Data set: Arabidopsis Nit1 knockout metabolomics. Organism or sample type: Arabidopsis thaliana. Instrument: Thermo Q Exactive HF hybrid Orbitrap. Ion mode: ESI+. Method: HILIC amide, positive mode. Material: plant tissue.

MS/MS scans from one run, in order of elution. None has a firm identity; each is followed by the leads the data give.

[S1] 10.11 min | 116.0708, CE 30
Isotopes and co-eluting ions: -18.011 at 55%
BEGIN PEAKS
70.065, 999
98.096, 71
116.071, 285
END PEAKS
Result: Likely Proline, O=C(O)C1CCCN1 (C5H9NO2, [M+H]+). Likely class: Carboxylic acids and derivatives.
Chance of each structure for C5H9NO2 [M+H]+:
- 80% Proline, O=C(O)C1CCCN1
- 20% something else
Peak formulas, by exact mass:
- 116.071: C5H10NO2+ (precursor)
- 70.065: C4H8N+ pyrrolinium (proline/pyrrolidine immonium)

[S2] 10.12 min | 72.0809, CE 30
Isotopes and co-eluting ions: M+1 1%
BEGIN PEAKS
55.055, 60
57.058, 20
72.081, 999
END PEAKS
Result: The ion is C4H10N+. May be an in-source fragment.
Peak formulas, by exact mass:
- 72.081: C4H10N+ (precursor)
- 55.055: C4H7+ (NH3 lost)

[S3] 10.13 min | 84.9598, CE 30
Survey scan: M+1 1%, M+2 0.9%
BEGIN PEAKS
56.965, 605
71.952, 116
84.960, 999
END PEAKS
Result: Likely inorganic or metal-containing ion.

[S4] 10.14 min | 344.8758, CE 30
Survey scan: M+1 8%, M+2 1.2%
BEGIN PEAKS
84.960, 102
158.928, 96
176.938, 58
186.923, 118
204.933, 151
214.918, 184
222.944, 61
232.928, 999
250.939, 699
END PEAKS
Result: Likely inorganic or metal-containing ion.

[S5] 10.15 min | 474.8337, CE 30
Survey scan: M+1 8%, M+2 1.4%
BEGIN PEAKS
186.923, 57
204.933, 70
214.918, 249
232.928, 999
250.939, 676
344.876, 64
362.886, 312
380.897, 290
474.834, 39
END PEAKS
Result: Likely inorganic or metal-containing ion.

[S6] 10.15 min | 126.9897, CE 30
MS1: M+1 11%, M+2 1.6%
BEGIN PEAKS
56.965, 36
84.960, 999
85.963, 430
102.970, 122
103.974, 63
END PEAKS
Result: Likely inorganic or metal-containing ion.

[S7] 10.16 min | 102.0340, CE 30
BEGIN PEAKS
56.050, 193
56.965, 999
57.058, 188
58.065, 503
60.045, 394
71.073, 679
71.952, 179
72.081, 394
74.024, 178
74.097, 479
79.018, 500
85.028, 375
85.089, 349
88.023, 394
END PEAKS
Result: Formula: undetermined. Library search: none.

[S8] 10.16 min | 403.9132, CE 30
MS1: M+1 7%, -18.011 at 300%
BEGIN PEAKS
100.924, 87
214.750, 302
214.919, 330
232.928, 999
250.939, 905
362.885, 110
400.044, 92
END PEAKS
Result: Likely inorganic or metal-containing ion.

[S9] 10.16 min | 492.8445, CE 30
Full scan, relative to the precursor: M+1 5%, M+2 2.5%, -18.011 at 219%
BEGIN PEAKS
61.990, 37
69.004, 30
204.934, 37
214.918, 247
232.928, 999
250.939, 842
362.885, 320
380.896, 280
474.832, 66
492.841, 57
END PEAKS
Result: Likely inorganic or metal-containing ion.

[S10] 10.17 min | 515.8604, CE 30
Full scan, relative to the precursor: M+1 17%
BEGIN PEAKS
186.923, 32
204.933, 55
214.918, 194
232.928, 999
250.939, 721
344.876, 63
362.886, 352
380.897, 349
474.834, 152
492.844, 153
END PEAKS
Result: Likely inorganic or metal-containing ion.

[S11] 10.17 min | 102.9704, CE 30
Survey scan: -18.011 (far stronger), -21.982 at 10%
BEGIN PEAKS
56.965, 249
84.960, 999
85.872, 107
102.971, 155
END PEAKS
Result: Likely inorganic or metal-containing ion. A better scan would help confirm this.

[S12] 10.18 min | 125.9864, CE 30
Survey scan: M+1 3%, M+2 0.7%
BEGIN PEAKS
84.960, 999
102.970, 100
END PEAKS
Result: Reads as calcium adduct ion (CaC3H4NO2+).

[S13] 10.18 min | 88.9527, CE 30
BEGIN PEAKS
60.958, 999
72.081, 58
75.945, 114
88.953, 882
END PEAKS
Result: Likely inorganic or metal-containing ion.

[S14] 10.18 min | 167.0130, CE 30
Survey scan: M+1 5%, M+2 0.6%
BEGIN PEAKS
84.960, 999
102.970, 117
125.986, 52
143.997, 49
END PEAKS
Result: Likely inorganic or metal-containing ion.

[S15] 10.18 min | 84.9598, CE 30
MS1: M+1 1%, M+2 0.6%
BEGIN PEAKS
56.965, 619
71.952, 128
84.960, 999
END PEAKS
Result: Likely inorganic or metal-containing ion.

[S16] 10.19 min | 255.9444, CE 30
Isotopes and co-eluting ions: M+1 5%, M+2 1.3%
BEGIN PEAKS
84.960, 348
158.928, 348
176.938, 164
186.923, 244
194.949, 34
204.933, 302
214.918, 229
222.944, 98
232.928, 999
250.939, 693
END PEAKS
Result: Likely inorganic or metal-containing ion.

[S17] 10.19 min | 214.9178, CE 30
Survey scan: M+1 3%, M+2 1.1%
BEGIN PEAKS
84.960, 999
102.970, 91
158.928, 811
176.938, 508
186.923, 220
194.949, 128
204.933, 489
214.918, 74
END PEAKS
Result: Likely inorganic or metal-containing ion.

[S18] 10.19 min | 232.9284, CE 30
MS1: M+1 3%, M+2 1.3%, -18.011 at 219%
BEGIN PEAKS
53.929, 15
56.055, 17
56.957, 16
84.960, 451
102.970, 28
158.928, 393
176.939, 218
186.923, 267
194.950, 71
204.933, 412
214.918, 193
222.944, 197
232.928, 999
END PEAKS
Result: Likely inorganic or metal-containing ion.

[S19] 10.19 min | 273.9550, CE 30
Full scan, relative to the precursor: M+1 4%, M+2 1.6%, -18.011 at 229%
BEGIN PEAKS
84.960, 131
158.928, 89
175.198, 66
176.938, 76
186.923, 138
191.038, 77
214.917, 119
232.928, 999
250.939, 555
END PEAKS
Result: Likely inorganic or metal-containing ion.

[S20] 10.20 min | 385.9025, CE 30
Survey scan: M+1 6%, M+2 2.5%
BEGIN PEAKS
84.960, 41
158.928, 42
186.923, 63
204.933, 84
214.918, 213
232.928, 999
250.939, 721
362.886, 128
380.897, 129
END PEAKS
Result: Likely inorganic or metal-containing ion.

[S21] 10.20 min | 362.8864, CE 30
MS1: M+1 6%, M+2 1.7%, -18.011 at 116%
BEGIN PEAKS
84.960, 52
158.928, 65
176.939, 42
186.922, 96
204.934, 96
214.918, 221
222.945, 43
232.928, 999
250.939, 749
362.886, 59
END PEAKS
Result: Likely inorganic or metal-containing ion.

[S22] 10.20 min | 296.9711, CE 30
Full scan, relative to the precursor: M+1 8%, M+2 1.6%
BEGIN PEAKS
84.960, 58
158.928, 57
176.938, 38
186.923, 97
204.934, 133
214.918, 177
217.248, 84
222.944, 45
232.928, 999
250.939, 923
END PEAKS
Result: Likely inorganic or metal-containing ion.

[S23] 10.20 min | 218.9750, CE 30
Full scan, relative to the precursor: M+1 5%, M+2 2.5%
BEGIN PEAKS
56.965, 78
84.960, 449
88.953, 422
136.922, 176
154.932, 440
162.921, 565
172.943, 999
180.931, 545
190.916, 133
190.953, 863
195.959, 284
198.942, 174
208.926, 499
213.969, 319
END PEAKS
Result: Likely inorganic or metal-containing ion.

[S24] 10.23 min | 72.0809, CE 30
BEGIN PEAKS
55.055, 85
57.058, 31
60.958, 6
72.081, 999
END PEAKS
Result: The ion is C4H10N+. May be an in-source fragment.
Peak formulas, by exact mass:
- 72.081: C4H10N+ (precursor)
- 55.055: C4H7+ (NH3 lost)

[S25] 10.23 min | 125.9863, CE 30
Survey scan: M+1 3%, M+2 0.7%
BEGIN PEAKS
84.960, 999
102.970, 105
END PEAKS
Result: Reads as calcium adduct ion (CaC3H4NO2+).

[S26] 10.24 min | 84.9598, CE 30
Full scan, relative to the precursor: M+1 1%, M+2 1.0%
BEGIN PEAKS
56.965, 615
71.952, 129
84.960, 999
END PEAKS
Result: Likely inorganic or metal-containing ion.

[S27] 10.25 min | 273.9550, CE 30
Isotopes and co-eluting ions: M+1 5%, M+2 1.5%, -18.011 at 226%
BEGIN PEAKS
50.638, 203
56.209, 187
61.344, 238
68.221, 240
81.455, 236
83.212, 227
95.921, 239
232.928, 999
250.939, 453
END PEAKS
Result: Likely inorganic or metal-containing ion. A better scan would help confirm this.

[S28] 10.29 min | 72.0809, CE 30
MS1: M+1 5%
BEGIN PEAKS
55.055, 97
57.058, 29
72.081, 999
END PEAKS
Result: The ion is C4H10N+. May be an in-source fragment.
Peak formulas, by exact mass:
- 72.081: C4H10N+ (precursor)
- 55.055: C4H7+ (NH3 lost)

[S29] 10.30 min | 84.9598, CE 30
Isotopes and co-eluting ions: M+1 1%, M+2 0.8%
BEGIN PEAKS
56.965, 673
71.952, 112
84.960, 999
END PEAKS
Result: Likely inorganic or metal-containing ion. A better scan would help confirm this.
